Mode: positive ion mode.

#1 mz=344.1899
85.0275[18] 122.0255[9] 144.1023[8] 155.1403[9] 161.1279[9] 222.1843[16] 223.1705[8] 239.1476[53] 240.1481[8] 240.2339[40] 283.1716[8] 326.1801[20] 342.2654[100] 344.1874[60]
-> Best ion formula, uncertain: C17H30NO4S+. This scan alone may not settle the call. RT = 5.6 min

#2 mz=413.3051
95.0876[3] 109.1012[5][C8H13+] 145.1005[6][C11H13+] 149.1345[3] 159.1166[8][C12H15+] 173.1295[4] 213.1688[4] 215.1853[3] 253.1958[6][C19H25+] 297.2227[3][C21H29O+] 395.2948[27][C27H39O2+ loss of H2O] 396.2953[6] 411.2904[3] 413.3053[100][precursor]
-> Likely formula C27H40O3 ([M+H]+, ion C27H41O3+). Likely class: Steroids and steroid derivatives. (p = 0.71). RT = 5.6 min.
Structure candidates for C27H40O3 [M+H]+, most likely first: Calcipotriol, C=C1C(=CC=C2CCCC3(C)C2CCC3C(C)C=CC(O)C2CC2)CC(O)CC1O, p=0.32; C=C1CCC(O)CC1=CC=C1CCCC2(C)C1CCC2C(C)C=CC(=O)C(C)(C)O, p=0.08; C=C1C(=CC=C2CCCC3(C)C2CCC3C(C)C=C=CC(C)(C)O)CC(O)CC1O, p=0.08; C=C1C(=CC=C2CCCC3(C)C2CCC3C(C)C=CC=C(C)CO)CC(O)CC1O, p=0.05; none of these, p=0.47

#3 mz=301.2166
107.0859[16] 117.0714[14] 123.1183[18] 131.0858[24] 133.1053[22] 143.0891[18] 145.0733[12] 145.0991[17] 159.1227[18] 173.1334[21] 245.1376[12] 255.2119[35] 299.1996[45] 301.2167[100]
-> Ion formula C20H29O2+; adduct and structure open. RT = 5.6 min

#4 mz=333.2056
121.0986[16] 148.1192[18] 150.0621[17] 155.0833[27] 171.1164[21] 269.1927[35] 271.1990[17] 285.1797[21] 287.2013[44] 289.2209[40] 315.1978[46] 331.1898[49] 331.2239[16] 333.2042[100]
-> Ion formula C20H29O4+; adduct and structure open. Much of the strong signal is not assigned to this ion. RT = 5.6 min

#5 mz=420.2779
83.0852[4][C6H11+] 95.0875[3] 97.1025[5] 111.1159[3][C8H15+] 121.1004[3][C9H13+] 122.0270[9][C3H8NO2S+] 197.0826[4] 245.2275[4][C18H29+] 263.2380[10][C18H31O+] 281.2482[7][C18H33O2+] 402.2664[28][C21H40NO4S+ loss of H2O] 403.2604[10] 418.2621[6] 420.2777[100][precursor]
-> Likely formula C21H41NO5S ([M+H]+, ion C21H42NO5S+). (p = 0.80). RT = 5.6 min

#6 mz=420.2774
95.0858[6][C7H11+] 97.1013[11][C7H13+] 111.1168[7][C8H15+] 122.0263[16][C3H8NO2S+] 245.2301[7][C15H33S+] 263.2385[13][C18H31O+] 279.2338[7] 281.2482[10][C18H33O2+] 297.2248[7][C18H33OS+] 402.2318[10] 402.2654[24][C21H40NO4S+ loss of H2O] 403.2604[10] 418.2607[7] 420.2782[100][precursor]
-> Likely formula C21H41NO5S ([M+H]+, ion C21H42NO5S+). (p = 0.79). RT = 5.7 min

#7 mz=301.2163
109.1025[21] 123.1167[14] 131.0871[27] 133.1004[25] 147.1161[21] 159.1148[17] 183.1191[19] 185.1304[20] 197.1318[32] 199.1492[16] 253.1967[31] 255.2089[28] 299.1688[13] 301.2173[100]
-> Ion formula C20H29O2+; adduct and structure open. RT = 5.7 min

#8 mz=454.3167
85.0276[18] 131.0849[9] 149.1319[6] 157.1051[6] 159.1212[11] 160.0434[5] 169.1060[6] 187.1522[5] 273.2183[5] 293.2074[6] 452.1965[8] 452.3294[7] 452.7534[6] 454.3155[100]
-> Best ion formula, uncertain: C25H44NO6+. RT = 5.7 min

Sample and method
Organism or sample type: Mus musculus
Acquired on: maXis
Preparation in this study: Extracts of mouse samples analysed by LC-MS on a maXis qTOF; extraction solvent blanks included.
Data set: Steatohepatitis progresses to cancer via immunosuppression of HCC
